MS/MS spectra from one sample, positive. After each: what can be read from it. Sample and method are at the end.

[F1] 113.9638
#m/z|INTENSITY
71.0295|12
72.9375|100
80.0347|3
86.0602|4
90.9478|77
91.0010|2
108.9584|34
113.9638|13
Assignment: Probably not a sample metabolite as such: iron adduct ion, FeC2H4NO+. Observed at 10.0 min.

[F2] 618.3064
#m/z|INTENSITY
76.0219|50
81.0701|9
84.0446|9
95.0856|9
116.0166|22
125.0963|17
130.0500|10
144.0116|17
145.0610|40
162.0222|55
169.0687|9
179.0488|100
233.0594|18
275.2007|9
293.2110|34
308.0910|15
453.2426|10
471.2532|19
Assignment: Ion formula probably C28H48N3O10S+. Observed at 10.1 min.
Assigned peaks: 76.0219 C2H6NS+; 81.0701 C6H9+; 84.0446 C4H6NO+; 95.0856 C7H11+; 116.0166 C4H6NOS+; 125.0963 C8H13O+; 130.0500 C5H8NO3+; 144.0116 C5H6NO2S+; 145.0610 C5H9N2O3+; 162.0222 C5H8NO3S+; 169.0687 C9H13OS+; 275.2007 C18H27O2+; 293.2110 C18H29O3+; 453.2426 C23H37N2O5S+ loss of C5H11NO5; 471.2532 C23H39N2O6S+ loss of C5H9NO4

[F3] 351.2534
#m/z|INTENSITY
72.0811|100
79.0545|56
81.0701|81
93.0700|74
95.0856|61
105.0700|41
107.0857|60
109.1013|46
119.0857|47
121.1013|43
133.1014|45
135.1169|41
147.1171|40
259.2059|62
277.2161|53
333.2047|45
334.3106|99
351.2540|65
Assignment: Ion C21H35O4+, likely [M+H]+ of C21H34O4; structure open. This scan alone may not settle the call. Observed at 10.2 min.
Assigned peaks: 79.0545 C6H7+; 81.0701 C6H9+; 93.0700 C7H9+; 95.0856 C7H11+; 105.0700 C8H9+; 107.0857 C8H11+; 109.1013 C8H13+; 119.0857 C9H11+; 121.1013 C9H13+; 133.1014 C10H13+; 135.1169 C10H15+; 147.1171 C11H15+; 259.2059 C18H27O+ loss of C3H8O3; 277.2161 C18H29O2+ loss of C3H6O2; 351.2540 C21H35O4+ precursor

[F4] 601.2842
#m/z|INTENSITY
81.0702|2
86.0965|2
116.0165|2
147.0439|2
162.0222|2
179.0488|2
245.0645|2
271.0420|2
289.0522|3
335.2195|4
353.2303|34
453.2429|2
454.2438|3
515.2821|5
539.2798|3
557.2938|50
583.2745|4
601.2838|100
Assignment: Ion formula probably C27H46NaO13+. Observed at 10.2 min.
Assigned peaks: 179.0488 C13H7O+; 271.0420 C9H12NaO8+; 289.0522 C9H14NaO9+; 335.2195 C18H32NaO4+; 353.2303 C18H34NaO5+; 515.2821 C24H44NaO10+ loss of C3H2O3; 557.2938 C26H46NaO11+ loss of CO2; 583.2745 C27H44NaO12+ loss of H2O; 601.2838 C27H46NaO13+ precursor

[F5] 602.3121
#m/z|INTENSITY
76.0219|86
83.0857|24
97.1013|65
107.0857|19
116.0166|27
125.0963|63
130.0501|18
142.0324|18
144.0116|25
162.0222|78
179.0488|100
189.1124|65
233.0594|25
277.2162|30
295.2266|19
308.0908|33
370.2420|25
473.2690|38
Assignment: Ion C28H48N3O9S+, likely [M+H]+ of C28H47N3O9S; structure open. Observed at 10.3 min.
Assigned peaks: 76.0219 C2H6NS+; 83.0857 C6H11+; 97.1013 C7H13+; 107.0857 C8H11+; 116.0166 C4H6NOS+; 125.0963 C8H13O+; 130.0501 C5H8NO3+; 142.0324 C6H8NOS+; 144.0116 C5H6NO2S+; 162.0222 C5H8NO3S+; 189.1124 C9H17O4+; 277.2162 C18H29O2+; 295.2266 C18H31O3+; 370.2420 C20H36NO3S+; 473.2690 C23H41N2O6S+ loss of C5H7NO3

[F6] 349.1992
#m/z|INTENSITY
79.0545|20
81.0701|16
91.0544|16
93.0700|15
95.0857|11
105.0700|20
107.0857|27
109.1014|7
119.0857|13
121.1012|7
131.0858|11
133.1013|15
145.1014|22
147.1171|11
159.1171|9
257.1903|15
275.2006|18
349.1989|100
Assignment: Ion C18H30NaO5+, likely [M+Na]+ of C18H30O5; structure open. Observed at 10.4 min.
Assigned peaks: 79.0545 C6H7+; 81.0701 C6H9+; 91.0544 C7H7+; 93.0700 C7H9+; 95.0857 C7H11+; 105.0700 C8H9+; 107.0857 C8H11+; 109.1014 C8H13+; 119.0857 C9H11+; 121.1012 C9H13+; 131.0858 C10H11+; 133.1013 C10H13+; 145.1014 C11H13+; 147.1171 C11H15+; 159.1171 C12H15+ loss of C6H15NaO5; 257.1903 C18H25O+ loss of H5NaO4; 275.2006 C18H27O2+ loss of H3NaO3; 349.1989 C18H30NaO5+ precursor

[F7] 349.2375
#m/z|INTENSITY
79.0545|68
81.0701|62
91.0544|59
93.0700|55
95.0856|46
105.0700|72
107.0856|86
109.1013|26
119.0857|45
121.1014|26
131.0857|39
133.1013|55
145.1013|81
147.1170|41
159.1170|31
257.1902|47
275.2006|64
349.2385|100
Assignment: A weak lead: MG 18:4;O, C21H34O5, [M+H-H2O]+. Observed at 10.4 min.
Assigned peaks: 79.0545 C6H7+; 81.0701 C6H9+; 91.0544 C7H7+; 93.0700 C7H9+; 95.0856 C7H11+; 105.0700 C8H9+; 107.0856 C8H11+; 109.1013 C8H13+; 119.0857 C9H11+; 121.1014 C9H13+; 131.0857 C10H11+; 133.1013 C10H13+; 145.1013 C11H13+; 147.1170 C11H15+; 159.1170 C12H15+ loss of C9H18O4; 257.1902 C18H25O+ loss of C3H8O3; 275.2006 C18H27O2+ loss of C3H6O2; 349.2385 C21H33O4+ precursor

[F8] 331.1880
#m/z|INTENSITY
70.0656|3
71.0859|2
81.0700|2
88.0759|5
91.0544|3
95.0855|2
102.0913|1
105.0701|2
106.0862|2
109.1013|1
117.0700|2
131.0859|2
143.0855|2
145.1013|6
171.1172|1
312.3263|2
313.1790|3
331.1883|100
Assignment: By mass alone: 145.1013 C11H13+, 131.0859 C10H11+, 117.0700 C9H9+, 109.1013 C8H13+, 106.0862 C4H12NO2+, 105.0701 C8H9+, 102.0913 C5H12NO+, 95.0855 C7H11+, 91.0544 C7H7+, 88.0759 C4H10NO+, 81.0700 C6H9+, 71.0859 C5H11+, 70.0656 C4H8N+. Observed at 10.5 min.

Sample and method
Source: Solanum lycopersicum
Instrument: Q Exactive
Study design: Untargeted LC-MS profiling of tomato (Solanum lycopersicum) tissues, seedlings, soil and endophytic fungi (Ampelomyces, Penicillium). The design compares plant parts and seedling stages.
Sample metadata: method: Scherzo column, positive ESI, Q Exactive; extract: methanol-water (1:1); material: Mesocarp
Title: Tomato Endophyte Positive Mode
Repository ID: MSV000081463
